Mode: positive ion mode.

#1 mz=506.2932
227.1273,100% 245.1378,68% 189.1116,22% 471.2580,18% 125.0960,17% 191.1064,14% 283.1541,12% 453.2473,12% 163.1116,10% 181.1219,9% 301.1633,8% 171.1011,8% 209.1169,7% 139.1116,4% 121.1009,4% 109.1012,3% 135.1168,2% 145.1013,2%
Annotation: Low-mass fragments fit 171.1011 C9H15O3+, 163.1116 C11H15O+, 125.0960 C8H13O+. No formula scored well. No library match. RT = 240 s

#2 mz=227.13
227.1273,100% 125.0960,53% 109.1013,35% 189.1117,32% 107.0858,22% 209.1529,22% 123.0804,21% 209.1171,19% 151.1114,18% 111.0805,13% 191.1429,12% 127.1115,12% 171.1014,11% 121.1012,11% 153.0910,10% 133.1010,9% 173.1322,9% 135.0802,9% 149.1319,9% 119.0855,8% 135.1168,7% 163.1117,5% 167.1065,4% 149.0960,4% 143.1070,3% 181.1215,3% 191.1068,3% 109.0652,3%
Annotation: Low-mass fragments fit 133.1010 C10H13+, 109.1013 C8H13+, 107.0858 C8H11+. No formula scored well. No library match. RT = 240 s

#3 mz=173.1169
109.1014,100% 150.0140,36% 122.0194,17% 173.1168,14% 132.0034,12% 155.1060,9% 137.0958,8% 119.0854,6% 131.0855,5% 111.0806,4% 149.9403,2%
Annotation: Low-mass fragments fit 109.1014 C8H13+. No formula scored well. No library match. RT = 241 s

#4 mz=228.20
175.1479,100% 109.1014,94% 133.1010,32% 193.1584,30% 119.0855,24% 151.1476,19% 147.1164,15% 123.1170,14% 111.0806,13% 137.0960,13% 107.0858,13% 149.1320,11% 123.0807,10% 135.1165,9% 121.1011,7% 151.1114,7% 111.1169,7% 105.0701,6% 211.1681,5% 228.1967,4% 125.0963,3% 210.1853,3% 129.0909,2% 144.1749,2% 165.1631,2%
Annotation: No formula scored well. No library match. RT = 242 s

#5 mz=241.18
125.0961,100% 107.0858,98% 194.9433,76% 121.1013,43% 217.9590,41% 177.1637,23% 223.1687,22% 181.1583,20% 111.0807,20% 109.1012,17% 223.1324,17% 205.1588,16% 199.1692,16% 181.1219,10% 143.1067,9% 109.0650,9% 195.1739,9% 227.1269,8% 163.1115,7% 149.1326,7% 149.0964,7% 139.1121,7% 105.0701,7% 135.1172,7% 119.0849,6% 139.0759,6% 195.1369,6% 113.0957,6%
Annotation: Low-mass fragments fit 125.0961 C8H13O+, 111.0807 C7H11O+, 107.0858 C8H11+. No formula scored well. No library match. RT = 243 s

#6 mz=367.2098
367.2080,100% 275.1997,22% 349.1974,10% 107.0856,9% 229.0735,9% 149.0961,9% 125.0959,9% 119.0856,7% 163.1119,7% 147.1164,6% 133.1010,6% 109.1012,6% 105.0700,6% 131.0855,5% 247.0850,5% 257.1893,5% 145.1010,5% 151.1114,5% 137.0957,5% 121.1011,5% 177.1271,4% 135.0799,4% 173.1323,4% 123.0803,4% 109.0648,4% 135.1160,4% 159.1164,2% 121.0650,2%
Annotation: Low-mass fragments fit 149.0961 C10H13O+, 125.0959 C8H13O+, 107.0856 C8H11+. No formula scored well. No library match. RT = 245 s

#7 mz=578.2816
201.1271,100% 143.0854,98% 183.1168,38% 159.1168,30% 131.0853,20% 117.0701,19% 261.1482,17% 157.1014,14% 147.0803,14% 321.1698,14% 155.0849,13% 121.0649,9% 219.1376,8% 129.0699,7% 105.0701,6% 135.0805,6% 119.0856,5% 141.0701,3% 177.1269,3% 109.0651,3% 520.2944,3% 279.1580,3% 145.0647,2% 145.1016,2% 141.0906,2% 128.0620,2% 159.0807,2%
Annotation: Low-mass fragments fit 159.1168 C12H15+, 143.0854 C11H11+, 131.0853 C10H11+. No formula scored well. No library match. RT = 245 s

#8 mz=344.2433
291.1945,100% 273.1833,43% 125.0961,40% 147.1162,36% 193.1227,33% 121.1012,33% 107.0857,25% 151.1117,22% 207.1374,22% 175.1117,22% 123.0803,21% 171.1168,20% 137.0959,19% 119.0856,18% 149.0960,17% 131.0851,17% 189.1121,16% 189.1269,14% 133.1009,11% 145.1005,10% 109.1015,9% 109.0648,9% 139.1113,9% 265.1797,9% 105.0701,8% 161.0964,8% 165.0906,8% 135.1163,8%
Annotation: Low-mass fragments fit 151.1117 C10H15O+, 125.0961 C8H13O+, 107.0857 C8H11+. No formula scored well. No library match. RT = 245 s

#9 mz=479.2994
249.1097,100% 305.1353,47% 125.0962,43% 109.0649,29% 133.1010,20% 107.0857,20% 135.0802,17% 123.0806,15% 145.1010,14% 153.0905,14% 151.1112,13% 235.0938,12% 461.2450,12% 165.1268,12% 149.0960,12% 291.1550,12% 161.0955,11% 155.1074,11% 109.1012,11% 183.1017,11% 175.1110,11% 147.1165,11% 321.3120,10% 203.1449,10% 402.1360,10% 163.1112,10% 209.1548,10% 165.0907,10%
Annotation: Low-mass fragments fit 133.1010 C10H13+, 125.0962 C8H13O+, 109.0649 C7H9O+. No formula scored well. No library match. RT = 245 s

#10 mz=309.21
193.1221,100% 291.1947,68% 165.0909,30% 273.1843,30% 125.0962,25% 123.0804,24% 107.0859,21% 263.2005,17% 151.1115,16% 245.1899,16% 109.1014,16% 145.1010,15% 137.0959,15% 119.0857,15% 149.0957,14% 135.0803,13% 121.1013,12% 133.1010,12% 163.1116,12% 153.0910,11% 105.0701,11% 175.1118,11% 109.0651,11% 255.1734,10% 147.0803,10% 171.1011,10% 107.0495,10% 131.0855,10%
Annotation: Low-mass fragments fit 145.1010 C11H13+, 109.1014 C8H13+, 107.0859 C8H11+. No formula scored well. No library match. RT = 246 s

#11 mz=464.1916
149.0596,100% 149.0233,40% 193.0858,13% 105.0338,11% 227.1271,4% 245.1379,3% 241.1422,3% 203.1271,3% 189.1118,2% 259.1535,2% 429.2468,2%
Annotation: No formula scored well. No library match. RT = 246 s

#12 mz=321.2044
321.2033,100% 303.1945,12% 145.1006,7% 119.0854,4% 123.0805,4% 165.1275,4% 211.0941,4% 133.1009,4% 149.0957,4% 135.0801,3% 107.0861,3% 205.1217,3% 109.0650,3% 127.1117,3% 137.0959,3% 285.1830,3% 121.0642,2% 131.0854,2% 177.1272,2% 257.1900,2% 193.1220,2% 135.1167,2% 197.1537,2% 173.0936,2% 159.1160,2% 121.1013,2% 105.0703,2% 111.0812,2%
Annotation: Low-mass fragments fit 145.1006 C11H13+, 123.0805 C8H11O+, 119.0854 C9H11+. No formula scored well. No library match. RT = 246 s

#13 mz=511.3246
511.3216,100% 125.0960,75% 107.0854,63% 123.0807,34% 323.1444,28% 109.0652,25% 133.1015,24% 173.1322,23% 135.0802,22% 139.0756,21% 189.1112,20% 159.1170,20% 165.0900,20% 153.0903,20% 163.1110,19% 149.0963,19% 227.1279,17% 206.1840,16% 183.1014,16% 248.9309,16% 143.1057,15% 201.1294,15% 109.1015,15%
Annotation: Low-mass fragments fit 125.0960 C8H13O+, 123.0807 C8H11O+, 107.0854 C8H11+. No formula scored well. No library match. RT = 246 s

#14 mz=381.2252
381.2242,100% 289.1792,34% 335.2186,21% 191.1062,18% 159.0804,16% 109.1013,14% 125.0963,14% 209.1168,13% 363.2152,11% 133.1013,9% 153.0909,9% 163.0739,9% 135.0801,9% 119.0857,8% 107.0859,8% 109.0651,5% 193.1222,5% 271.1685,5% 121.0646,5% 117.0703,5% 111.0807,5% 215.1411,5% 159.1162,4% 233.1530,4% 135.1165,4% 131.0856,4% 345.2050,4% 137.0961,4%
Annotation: Low-mass fragments fit 133.1013 C10H13+, 125.0963 C8H13O+, 109.1013 C8H13+. No formula scored well. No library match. RT = 247 s

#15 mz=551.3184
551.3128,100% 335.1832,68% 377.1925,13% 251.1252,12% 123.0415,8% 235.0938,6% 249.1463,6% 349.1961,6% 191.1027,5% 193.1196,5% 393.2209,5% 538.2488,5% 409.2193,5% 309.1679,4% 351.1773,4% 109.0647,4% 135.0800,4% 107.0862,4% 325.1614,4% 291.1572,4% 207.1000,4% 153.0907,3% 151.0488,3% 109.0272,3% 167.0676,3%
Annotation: Low-mass fragments fit 135.0800 C9H11O+, 109.0647 C7H9O+. No formula scored well. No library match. RT = 249 s

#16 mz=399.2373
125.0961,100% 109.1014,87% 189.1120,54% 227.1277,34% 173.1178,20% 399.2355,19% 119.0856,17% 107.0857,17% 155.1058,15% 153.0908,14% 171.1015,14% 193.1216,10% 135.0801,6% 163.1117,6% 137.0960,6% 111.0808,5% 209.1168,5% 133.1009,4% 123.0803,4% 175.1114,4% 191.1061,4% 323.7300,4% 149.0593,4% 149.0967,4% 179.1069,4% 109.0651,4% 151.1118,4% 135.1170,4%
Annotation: Low-mass fragments fit 125.0961 C8H13O+, 119.0856 C9H11+, 109.1014 C8H13+. No formula scored well. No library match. RT = 249 s

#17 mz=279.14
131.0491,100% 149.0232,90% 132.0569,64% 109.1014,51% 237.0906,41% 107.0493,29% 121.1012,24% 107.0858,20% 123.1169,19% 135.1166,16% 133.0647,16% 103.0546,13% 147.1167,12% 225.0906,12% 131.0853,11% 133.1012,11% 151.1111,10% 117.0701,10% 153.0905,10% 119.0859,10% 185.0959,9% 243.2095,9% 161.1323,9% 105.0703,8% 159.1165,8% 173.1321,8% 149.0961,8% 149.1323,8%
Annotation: Low-mass fragments fit 109.1014 C8H13+, 107.0858 C8H11+, 107.0493 C7H7O+. No formula scored well. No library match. RT = 250 s

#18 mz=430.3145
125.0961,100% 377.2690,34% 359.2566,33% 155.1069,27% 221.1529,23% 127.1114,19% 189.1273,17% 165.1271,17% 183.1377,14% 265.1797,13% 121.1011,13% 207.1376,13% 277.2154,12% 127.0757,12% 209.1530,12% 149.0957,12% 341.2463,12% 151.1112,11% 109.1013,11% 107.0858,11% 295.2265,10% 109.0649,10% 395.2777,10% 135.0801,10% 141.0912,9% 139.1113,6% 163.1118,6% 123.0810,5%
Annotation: Low-mass fragments fit 155.1069 C9H15O2+, 127.1114 C8H15O+, 125.0961 C8H13O+. No formula scored well. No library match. RT = 250 s

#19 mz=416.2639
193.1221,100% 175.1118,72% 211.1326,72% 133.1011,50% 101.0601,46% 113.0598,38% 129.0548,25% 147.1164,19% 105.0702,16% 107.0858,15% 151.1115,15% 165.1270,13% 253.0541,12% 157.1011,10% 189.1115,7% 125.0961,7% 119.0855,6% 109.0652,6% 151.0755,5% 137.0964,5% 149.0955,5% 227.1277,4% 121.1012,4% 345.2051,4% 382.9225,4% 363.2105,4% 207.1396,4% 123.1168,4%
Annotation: Low-mass fragments fit 133.1011 C10H13+, 113.0598 C6H9O2+, 101.0601 C5H9O2+. No formula scored well. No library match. RT = 251 s

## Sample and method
Organisms in the study include: Homo sapiens, Felis catus
Instrument: qExactive
Method: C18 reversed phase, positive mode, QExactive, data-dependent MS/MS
Extract: 70% methanol swab extract
Dataset: Fermentation Festival Samples GNPS
